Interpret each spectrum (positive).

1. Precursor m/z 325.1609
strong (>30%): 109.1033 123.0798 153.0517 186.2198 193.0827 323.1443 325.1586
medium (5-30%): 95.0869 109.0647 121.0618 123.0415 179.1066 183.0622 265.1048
Ion formula probably C15H26NaO6+. Confidence 0.54. Observed at 8.2 min.
Peak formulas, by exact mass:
- 109.0647: C7H9O+
- 121.0618: C6H10NaO+
- 153.0517: C6H10NaO3+ loss of C9H16O3
- 179.1066: C11H15O2+ loss of C4H11NaO4
- 183.0622: C7H12NaO4+ loss of C8H14O2
- 193.0827: C9H14NaO3+ loss of C6H12O3
- 265.1048: C12H18NaO5+ loss of C3H8O
- 325.1586: precursor

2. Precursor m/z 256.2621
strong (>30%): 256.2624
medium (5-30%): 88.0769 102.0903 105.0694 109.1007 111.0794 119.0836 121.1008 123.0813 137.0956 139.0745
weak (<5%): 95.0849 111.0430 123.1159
Ion formula probably C16H34NO+. A better scan would help confirm this. Observed at 8.3 min.

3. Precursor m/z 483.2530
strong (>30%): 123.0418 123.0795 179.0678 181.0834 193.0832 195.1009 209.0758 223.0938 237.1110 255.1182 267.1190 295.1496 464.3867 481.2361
Not annotated. Observed at 8.8 min.

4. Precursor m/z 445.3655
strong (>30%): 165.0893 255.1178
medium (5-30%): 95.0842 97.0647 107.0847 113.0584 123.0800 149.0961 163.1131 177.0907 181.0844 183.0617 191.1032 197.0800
Ion formula probably C29H49O3+. Observed at 8.7 min.

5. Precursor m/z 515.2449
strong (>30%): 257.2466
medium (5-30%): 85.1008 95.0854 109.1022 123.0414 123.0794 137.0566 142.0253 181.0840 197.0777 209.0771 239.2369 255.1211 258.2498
Low-mass fragments fit 95.0854 C7H11+, 85.1008 C6H13+. Observed at 8.8 min.

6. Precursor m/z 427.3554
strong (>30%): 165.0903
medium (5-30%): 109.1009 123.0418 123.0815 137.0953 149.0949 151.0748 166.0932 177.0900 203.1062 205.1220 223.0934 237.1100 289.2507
C29H47O2+; most likely C29H46O2 as [M+H]+. No structure assigned. Confidence 0.82. Observed at 8.7 min.
Peak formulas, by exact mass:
- 109.1009: C8H13+
- 137.0953: C9H13O+
- 149.0949: C10H13O+
- 151.0748: C9H11O2+
- 165.0903: C10H13O2+
- 177.0900: C11H13O2+
- 203.1062: C13H15O2+
- 205.1220: C13H17O2+
- 289.2507: C20H33O+ loss of C9H14O
Structure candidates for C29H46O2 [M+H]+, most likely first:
- CC(C)=CCCC(C)=CCCC(C)CCCC1(C)CCc2c(C)c(O)c(C)c(C)c2O1 (0.48)
- CC(C)=CCCC(C)=CCCC(C)=CCCC(C)CCc1c(C)c(O)c(C)c(C)c1O (0.04)
- none of these (0.48)

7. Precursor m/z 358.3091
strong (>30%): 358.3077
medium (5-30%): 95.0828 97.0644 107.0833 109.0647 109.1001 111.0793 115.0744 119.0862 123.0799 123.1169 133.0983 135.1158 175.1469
Ion formula probably C24H40NO+. A better scan would help confirm this. Observed at 8.7 min.

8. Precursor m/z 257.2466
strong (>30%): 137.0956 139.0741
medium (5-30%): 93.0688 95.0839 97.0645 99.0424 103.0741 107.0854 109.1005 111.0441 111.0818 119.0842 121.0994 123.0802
C16H33O2+; most likely C16H32O2 as [M+H]+. No structure assigned. Observed at 8.8 min.

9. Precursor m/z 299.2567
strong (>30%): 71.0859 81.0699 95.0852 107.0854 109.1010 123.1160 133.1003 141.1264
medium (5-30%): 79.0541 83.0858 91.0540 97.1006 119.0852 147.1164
[M+H]+ of C18H34O3; best candidate, uncertain: 10-Oxooctadecanoic acid, CCCCCCCCC(=O)CCCCCCCCC(=O)O. Confidence 0.65. Observed at 7.8 min.
Peak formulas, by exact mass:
- 71.0859: C5H11+
- 79.0541: C6H7+
- 81.0699: C6H9+
- 83.0858: C6H11+
- 91.0540: C7H7+
- 95.0852: C7H11+
- 97.1006: C7H13+
- 107.0854: C8H11+ loss of C10H24O3
- 109.1010: C8H13+ loss of C10H22O3
- 119.0852: C9H11+ loss of C9H24O3
- 123.1160: C9H15+ loss of C9H20O3
- 133.1003: C10H13+ loss of C8H22O3
- 141.1264: C9H17O+ loss of C9H18O2
- 147.1164: C11H15+ loss of C7H20O3
Structure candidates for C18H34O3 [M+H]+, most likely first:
- 10-Oxooctadecanoic acid, CCCCCCCCC(=O)CCCCCCCCC(=O)O (0.65)
- none of these (0.35)

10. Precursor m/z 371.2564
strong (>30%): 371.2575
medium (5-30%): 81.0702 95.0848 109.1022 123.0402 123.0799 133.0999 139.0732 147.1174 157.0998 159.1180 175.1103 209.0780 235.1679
Composition C24H35O3+; not identified further. Observed at 7.4 min.

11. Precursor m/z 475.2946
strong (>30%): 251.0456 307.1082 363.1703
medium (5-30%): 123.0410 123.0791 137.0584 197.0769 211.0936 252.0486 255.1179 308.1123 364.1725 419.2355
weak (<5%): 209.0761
C28H44O4P+; most likely C28H43O4P as [M+H]+. No structure assigned. Confidence 0.87. Observed at 8.4 min.
Peak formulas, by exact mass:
- 251.0456: C12H12O4P+
- 307.1082: C16H20O4P+ loss of C12H24
- 363.1703: C20H28O4P+ loss of C8H16
- 419.2355: C24H36O4P+ loss of C4H8
Structure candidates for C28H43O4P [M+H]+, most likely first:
- bis(2,4-ditert-butylphenyl) hydrogen phosphate, CC(C)(C)c1ccc(OP(=O)(O)Oc2ccc(C(C)(C)C)cc2C(C)(C)C)c(C(C)(C)C)c1 (0.44)
- bis(2,6-ditert-butylphenyl) hydrogen phosphate, CC(C)(C)c1cccc(C(C)(C)C)c1OP(=O)(O)Oc1c(C(C)(C)C)cccc1C(C)(C)C (0.07)
- bis(4-tert-butylphenyl) 2-ethylhexyl phosphate, CCCCC(CC)COP(=O)(Oc1ccc(C(C)(C)C)cc1)Oc1ccc(C(C)(C)C)cc1 (0.04)
- CC(C)(C)CC(C)(C)c1ccc(OP(=O)(O)Oc2ccc(C(C)(C)CC(C)(C)C)cc2)cc1 (0.03)
- none of these (0.42)

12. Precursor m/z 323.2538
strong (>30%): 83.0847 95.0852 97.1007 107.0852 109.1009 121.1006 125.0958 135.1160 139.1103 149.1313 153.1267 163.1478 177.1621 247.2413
Ion formula probably C18H36NaO3+. Confidence 0.75. Observed at 7.6 min.
Peak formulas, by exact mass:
- 83.0847: C6H11+
- 95.0852: C7H11+
- 97.1007: C7H13+
- 107.0852: C8H11+
- 109.1009: C8H13+
- 121.1006: C9H13+
- 125.0958: C8H13O+ loss of C10H23NaO2
- 135.1160: C10H15+ loss of C8H21NaO3
- 139.1103: C9H15O+ loss of C9H21NaO2
- 149.1313: C11H17+ loss of C7H19NaO3
- 153.1267: C10H17O+ loss of C8H19NaO2
- 163.1478: C12H19+ loss of C6H17NaO3
- 177.1621: C13H21+ loss of C5H15NaO3
- 247.2413: C18H31+ loss of H5NaO3
Structure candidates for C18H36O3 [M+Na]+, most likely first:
- 18-hydroxyoctadecanoic acid, O=C(O)CCCCCCCCCCCCCCCCCO (0.24)
- 10(S)-Hydroxyoctadecanoic acid, CCCCCCCCC(O)CCCCCCCCC(=O)O (0.11)
- 9-hydroxy-octadecanoate, CCCCCCCCCC(O)CCCCCCCC(=O)O (0.04)
- 11-Hydroxystearic acid, CCCCCCCC(O)CCCCCCCCCC(=O)O (0.04)
- none of these (0.57)

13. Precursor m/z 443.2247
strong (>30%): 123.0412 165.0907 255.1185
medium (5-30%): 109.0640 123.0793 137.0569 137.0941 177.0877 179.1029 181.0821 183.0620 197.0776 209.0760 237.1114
Not annotated. Observed at 8.4 min.

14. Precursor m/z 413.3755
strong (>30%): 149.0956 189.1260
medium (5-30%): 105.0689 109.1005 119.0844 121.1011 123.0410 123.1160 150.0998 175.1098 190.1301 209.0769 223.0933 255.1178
Tentative formulas, best first: C29H49O+ (score 0.78, explains 50%). Assuming C29H49O+: main product ions: 189.1260 C13H17O+, 149.0956 C10H13O+, 123.1160 C9H15+, 121.1011 C9H13+, 119.0844 C9H11+, 109.1005 C8H13+, 105.0689 C8H9+. Observed at 8.4 min.

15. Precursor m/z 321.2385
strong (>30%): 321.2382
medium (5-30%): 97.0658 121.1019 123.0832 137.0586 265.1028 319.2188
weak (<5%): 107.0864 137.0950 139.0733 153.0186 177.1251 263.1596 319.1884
Composition C18H34NaO3+; not identified further. Another ion of the same compound would help confirm this. Observed at 7.8 min.

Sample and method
Organism listed for the study: Homo sapiens
Acquired on: maXis
Extract: ethanol
Method: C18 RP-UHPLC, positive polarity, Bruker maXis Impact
Dataset: CIAO C18-LC-MS/MS Positive Polarity
Tags: fecal, plasma, food
